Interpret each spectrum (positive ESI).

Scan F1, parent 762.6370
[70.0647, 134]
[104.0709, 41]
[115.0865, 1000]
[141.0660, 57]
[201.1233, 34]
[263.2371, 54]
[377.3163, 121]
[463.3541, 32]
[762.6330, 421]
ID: By mass alone: 141.0660 C6H9N2O2+, 115.0865 C5H11N2O+, 70.0647 C4H8N+. Elutes at 23.9 min.

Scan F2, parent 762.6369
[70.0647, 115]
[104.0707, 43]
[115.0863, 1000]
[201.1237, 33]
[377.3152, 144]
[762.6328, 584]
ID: By mass alone: 115.0863 C5H11N2O+, 70.0647 C4H8N+. Elutes at 24.0 min.

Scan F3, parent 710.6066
[70.0653, 108] (C4H8N+)
[115.0863, 1000] (C5H11N2O+)
[141.0659, 58] (C6H9N2O2+)
[201.1246, 41]
[710.6016, 687] (C41H80N3O6+ precursor)
ID: Best ion formula, uncertain: C41H80N3O6+. Elutes at 24.0 min.

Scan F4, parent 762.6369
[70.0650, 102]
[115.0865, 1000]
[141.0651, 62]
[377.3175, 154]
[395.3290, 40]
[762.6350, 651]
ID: By mass alone: 141.0651 C6H9N2O2+, 115.0865 C5H11N2O+, 70.0650 C4H8N+. Elutes at 24.0 min.

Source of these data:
Organism or sample type: Vibrio
Instrument: impact II
Sample: extract: Wet; strain: Cn52-H1; medium: agar
Study: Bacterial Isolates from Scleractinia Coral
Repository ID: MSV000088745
